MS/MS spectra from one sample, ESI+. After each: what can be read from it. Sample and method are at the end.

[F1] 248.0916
trace (≤ 10 %)	60.0449 [C2H6NO+]	70.0654 [C4H8N+]	72.0811	84.0446	101.0233 [C4H5O3+]	107.0490 [C7H7O+]	110.0713	121.0841	149.0600	156.0809 [C11H10N+]	203.0895	230.0815 [C13H12NO3+]	248.0922 [C13H14NO4+ precursor]
minor (10–30 %)	84.0809 [C5H10N+]	86.0966	103.0543 [C8H7+]	129.1023	131.0491 [C9H7O+]	174.0913 [C11H12NO+]	184.0757 [C12H10NO+]
dominant (> 70 %)	120.0809 [C8H10N+]	202.0863 [C12H12NO2+]
Annotation: Tentatively N-succinyl-phenylalanine, O=C(O)CCC(=O)NC(Cc1ccccc1)C(=O)O (C13H15NO5, [M+H-H2O]+). Retention time: 160 s.
Ranked candidates: N-succinyl-phenylalanine, O=C(O)CCC(=O)NC(Cc1ccccc1)C(=O)O as [M+H-H2O]+ (0.51) | 2-(2,5-dioxopyrrolidin-1-yl)-3-phenylpropanoic acid, O=C(O)C(Cc1ccccc1)N1C(=O)CCC1=O as [M+H]+ (0.10) | something else (0.39)

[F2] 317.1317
trace (≤ 10 %)	70.0655 [C4H8N+]	72.0810	84.0810	87.0998	132.1019 [C6H14NO2+]	158.1373	185.1285 [C9H17N2O2+]	188.0706 [C11H10NO2+]	203.1393	205.0973	214.0322	228.0480 [C13H10NOS+]	255.0712	272.0736
minor (10–30 %)	157.1337
major (30–70 %)	317.1316 [C17H21N2O2S+ precursor]
dominant (> 70 %)	86.0965 [C5H12N+]
Annotation: Ion C17H21N2O2S+, likely [M+H]+ of C17H20N2O2S; structure open. Class: Benzothiazines. Retention time: 161 s.
Ranked candidates for C17H20N2O2S [M+H]+: Dioxopromethazine, CC(CN1c2ccccc2S(=O)(=O)c2ccccc21)N(C)C (0.39) | something else (0.61)

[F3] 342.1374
trace (≤ 10 %)	70.0654 [C4H8N+]	86.0965 [C5H12N+]	131.0855	155.0858	175.1118 [C12H15O+]	190.0765	203.1067 [C13H15O2+]	207.0482	208.0870	236.0820	253.0894 [C13H17O3S+]	279.1043	296.1307	326.1130	342.1375 [C16H24NO5S+ precursor]
minor (10–30 %)	157.1013 [C12H13+]	161.0420 [C10H9S+]	163.0754 [C10H11O2+]	325.1102 [C16H21O5S+]
major (30–70 %)	189.0733 [C12H13S+]	207.0840 [C12H15OS+]
dominant (> 70 %)	235.0789 [C13H15O2S+]
Annotation: Best ion formula, uncertain: C16H24NO5S+. Retention time: 162 s.

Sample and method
Species: Homo sapiens
MS platform: Q Exactive
Preparation in this study: Stool (about 30 mg) extracted; C18 reversed-phase LC-MS/MS, positive mode, Q Exactive; 5 µL injection.
Material: feces
Method: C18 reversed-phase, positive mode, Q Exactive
Clinical group: inflammatory bowel disease
Title: SEED - Hyperbaric
Repository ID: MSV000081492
